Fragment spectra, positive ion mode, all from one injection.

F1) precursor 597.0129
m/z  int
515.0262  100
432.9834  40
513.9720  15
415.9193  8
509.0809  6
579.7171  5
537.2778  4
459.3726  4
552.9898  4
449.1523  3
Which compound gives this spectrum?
Reads as salt cluster ion (C14H21O14Na8+). A better scan would help confirm this. (p = 0.92). Retention time: 2.9 min.

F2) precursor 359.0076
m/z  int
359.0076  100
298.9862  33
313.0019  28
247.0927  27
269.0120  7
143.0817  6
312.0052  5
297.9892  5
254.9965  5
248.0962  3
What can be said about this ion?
Neutral losses: CH2O2 to 313.0019, C2H4O2 to 298.9862. Small ions: 143.0817 C6H11N2O2+. Retention time: 2.2 min.

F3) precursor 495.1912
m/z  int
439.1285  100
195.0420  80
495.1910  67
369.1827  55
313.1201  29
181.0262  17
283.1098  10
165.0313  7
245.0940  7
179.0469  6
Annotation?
Neutral losses: C4H8 to 439.1285. Ranked ion formulas (unconfirmed): C21H37O9P2+ (98% of fragment height). If right, neutral C21H36O9P2, [M+H]+. If C21H37O9P2+: peaks explained: 439.1285 C17H29O9P2+, 369.1827 C19H30O5P+, 313.1201 C15H22O5P+, 283.1098 C14H20O4P+, 245.0940 C11H18O4P+, 195.0420 C6H12O5P+, 181.0262 C5H10O5P+, 179.0469 C6H12O4P+, 165.0313 C5H10O4P+. Retention time: 3.9 min.

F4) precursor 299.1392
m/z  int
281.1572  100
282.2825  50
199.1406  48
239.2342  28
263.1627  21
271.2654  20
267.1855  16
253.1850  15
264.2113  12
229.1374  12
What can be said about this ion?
Tentative composition C17H19N2O3+. A better scan would help confirm this. Much of the strong signal is not assigned to this ion. Retention time: 3.2 min.

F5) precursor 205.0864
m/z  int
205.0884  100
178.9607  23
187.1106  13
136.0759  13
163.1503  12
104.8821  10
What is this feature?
Tentative composition C12H13O3+. A better scan would help confirm this. Retention time: 4.0 min.

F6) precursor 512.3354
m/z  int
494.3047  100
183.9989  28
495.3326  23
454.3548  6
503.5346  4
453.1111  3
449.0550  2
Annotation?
Composition C24H51NO8P+; not identified further. A better scan would help confirm this. Retention time: 3.8 min.

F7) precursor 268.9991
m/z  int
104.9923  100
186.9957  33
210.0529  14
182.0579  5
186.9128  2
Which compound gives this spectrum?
Tentative composition C10H7Cl2N4O+. A better scan would help confirm this. Much of the strong signal is not assigned to this ion. Retention time: 2.7 min.

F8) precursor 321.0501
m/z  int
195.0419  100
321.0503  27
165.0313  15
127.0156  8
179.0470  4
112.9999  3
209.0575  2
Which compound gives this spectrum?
Ranked ion formulas (unconfirmed): C8H19O9P2+ (100% of fragment height); C14H15ClNaO5+ (100% of fragment height). If right, neutral C8H18O9P2, [M+H]+. If C8H19O9P2+: assigned ions: 195.0419 C6H12O5P+, 165.0313 C5H10O4P+, 127.0156 C2H8O4P+. Retention time: 2.5 min.

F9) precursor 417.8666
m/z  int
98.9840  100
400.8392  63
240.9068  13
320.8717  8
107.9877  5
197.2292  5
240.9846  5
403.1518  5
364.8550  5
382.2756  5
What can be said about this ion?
Likely inorganic or metal-containing ion. (p = 0.80). Retention time: 1.2 min.

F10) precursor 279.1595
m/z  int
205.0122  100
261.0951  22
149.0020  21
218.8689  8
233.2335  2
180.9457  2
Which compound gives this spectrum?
Tentative composition C16H23O4+. A better scan would help confirm this. Much of the strong signal is not assigned to this ion. Retention time: 1.2 min.

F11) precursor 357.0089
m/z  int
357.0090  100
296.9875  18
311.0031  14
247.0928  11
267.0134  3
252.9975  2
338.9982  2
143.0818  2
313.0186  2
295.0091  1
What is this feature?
Neutral losses: CH2O2 to 311.0031, C2H4O2 to 296.9875. Small ions: 143.0818 C6H11N2O2+. Retention time: 2.2 min.

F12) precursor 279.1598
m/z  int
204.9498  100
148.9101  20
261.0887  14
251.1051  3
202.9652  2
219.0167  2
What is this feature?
Tentative composition C16H23O4+. A better scan would help confirm this. Much of the strong signal is not assigned to this ion. Retention time: 3.0 min.

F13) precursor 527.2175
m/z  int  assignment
227.0684  100  C7H16O6P+
401.2092  94  C20H34O6P+
127.0157  58  C2H8O4P+
245.0942  52  C11H18O4P+
241.0629  24  C11H14O4P+
189.0315  20  C7H10O4P+
197.0578  18  C6H14O5P+
179.0471  11  C6H12O4P+
101.0597  4
301.1568  4
What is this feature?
C22H41O10P2+; most likely C22H40O10P2 as [M+H]+. No structure assigned. (p = 0.81). Retention time: 4.3 min.
Ranked candidates for C22H40O10P2 [M+H]+: COP(=O)(OC)OCC(CO)(CO)COP(=O)(OC)Oc1ccc(C(C)(C)C)cc1C(C)(C)C (in silico) 0.14; other 0.86

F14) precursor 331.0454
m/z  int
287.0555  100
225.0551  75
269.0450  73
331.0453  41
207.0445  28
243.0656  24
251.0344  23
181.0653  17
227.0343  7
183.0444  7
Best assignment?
Neutral losses: CO2 to 287.0555. Ranked ion formulas (unconfirmed): C16H11O8+ (91% of fragment height); C11H16NaO8S+ (91% of fragment height). If C16H11O8+: assigned ions: 287.0555 C15H11O6+, 269.0450 C15H9O5+, 243.0656 C14H11O4+, 227.0343 C13H7O4+, 225.0551 C14H9O3+, 183.0444 C12H7O2+, 181.0653 C13H9O+. Retention time: 2.2 min.

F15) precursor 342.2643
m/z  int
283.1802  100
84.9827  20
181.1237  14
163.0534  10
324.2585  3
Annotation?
Tentative composition C19H36NO4+. A better scan would help confirm this. Retention time: 3.8 min.

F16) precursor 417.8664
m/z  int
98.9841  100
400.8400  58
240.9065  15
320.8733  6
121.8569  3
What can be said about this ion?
Likely inorganic or metal-containing ion. (p = 0.80). Retention time: 0.6 min.

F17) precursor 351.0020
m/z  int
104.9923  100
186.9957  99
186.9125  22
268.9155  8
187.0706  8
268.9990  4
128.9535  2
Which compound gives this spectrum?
Reads as salt cluster ion (C8H12O8Na5+). (p = 0.97). Retention time: 2.8 min.

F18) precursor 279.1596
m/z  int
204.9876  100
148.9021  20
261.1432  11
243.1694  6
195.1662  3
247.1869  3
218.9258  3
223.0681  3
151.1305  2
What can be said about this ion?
Tentative composition C16H23O4+. A better scan would help confirm this. Much of the strong signal is not assigned to this ion. Retention time: 4.0 min.

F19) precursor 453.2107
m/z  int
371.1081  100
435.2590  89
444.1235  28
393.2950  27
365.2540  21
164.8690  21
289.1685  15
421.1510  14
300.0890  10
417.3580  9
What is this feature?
Tentative composition C21H34NaO9+. A better scan would help confirm this. Retention time: 2.7 min.

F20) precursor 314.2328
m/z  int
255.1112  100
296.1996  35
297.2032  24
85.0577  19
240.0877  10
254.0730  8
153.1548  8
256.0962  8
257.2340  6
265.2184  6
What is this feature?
Composition C17H32NO4+; not identified further. A better scan would help confirm this. Much of the strong signal is not assigned to this ion. Retention time: 3.4 min.

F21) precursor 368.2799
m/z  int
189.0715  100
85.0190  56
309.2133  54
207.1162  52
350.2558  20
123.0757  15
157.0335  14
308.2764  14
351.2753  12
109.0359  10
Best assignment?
Tentative composition C21H38NO4+. A better scan would help confirm this. Much of the strong signal is not assigned to this ion. Retention time: 4.1 min.

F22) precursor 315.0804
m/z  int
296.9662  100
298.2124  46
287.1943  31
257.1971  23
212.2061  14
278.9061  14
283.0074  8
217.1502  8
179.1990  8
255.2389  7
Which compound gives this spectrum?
Tentative composition C10H16N2NaO8+. Another ion of the same compound would help confirm this. Much of the strong signal is not assigned to this ion. Retention time: 2.3 min.

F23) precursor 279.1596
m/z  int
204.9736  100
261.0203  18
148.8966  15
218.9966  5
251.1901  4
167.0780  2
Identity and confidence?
Tentative composition C16H23O4+. A better scan would help confirm this. Much of the strong signal is not assigned to this ion. Retention time: 0.3 min.

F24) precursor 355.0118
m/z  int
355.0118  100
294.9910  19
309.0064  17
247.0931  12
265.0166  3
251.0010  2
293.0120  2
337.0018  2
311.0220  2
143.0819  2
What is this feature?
Neutral losses: CH2O2 to 309.0064, C2H4O2 to 294.9910. Small ions: 143.0819 C6H11N2O2+. Retention time: 2.1 min.

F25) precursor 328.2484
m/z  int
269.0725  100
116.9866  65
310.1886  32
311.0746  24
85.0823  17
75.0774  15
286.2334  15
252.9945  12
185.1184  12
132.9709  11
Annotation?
Composition C18H34NO4+; not identified further. A better scan would help confirm this. Much of the strong signal is not assigned to this ion. Retention time: 3.5 min.

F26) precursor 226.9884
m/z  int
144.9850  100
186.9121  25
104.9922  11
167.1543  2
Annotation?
Reads as salt cluster ion (C4H7O5Na4+). (p = 0.97). Retention time: 2.8 min.

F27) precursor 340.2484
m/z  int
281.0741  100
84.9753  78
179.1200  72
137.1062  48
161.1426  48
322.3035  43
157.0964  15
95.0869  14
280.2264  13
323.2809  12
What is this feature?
Tentative composition C19H34NO4+. A better scan would help confirm this. Much of the strong signal is not assigned to this ion. Retention time: 3.6 min.

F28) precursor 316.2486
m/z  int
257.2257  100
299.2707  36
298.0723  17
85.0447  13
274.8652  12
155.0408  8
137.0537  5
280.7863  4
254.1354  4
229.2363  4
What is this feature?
Tentative composition C17H34NO4+. A better scan would help confirm this. Much of the strong signal is not assigned to this ion. Retention time: 3.7 min.

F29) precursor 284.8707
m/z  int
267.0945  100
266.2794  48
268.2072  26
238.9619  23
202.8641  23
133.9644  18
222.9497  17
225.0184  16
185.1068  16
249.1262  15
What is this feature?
Likely inorganic or metal-containing ion. A better scan would help confirm this. (p = 0.78). Retention time: 0.4 min.

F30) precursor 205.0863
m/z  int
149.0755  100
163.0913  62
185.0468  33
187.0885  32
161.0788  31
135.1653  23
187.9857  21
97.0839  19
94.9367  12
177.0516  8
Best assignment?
Tentative composition C12H13O3+. A better scan would help confirm this. Much of the strong signal is not assigned to this ion. Retention time: 2.1 min.

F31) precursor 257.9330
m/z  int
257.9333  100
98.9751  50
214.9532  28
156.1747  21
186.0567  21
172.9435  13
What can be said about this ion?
Likely inorganic or metal-containing ion. A better scan would help confirm this. (p = 0.78). Retention time: 1.8 min.

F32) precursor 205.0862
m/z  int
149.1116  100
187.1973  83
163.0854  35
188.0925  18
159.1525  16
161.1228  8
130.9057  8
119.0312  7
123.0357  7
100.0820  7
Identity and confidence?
Tentative composition C12H13O3+. A better scan would help confirm this. Much of the strong signal is not assigned to this ion. Retention time: 3.6 min.

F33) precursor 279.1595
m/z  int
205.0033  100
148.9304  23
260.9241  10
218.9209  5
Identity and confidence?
Tentative composition C16H23O4+. A better scan would help confirm this. Much of the strong signal is not assigned to this ion. Retention time: 2.0 min.

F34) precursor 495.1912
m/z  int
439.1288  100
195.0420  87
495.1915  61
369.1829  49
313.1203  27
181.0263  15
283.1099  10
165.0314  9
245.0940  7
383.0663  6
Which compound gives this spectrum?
Neutral losses: C4H8 to 439.1288. Ranked ion formulas (unconfirmed): C21H37O9P2+ (100% of fragment height). If right, neutral C21H36O9P2, [M+H]+. If C21H37O9P2+: fragment formulas: 439.1288 C17H29O9P2+, 383.0663 C13H21O9P2+, 369.1829 C19H30O5P+, 313.1203 C15H22O5P+, 283.1099 C14H20O4P+, 245.0940 C11H18O4P+, 195.0420 C6H12O5P+, 181.0263 C5H10O5P+, 165.0314 C5H10O4P+. Retention time: 4.5 min.

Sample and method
Source: Homo sapiens
MS platform: LTQ Velos ETD
Sample: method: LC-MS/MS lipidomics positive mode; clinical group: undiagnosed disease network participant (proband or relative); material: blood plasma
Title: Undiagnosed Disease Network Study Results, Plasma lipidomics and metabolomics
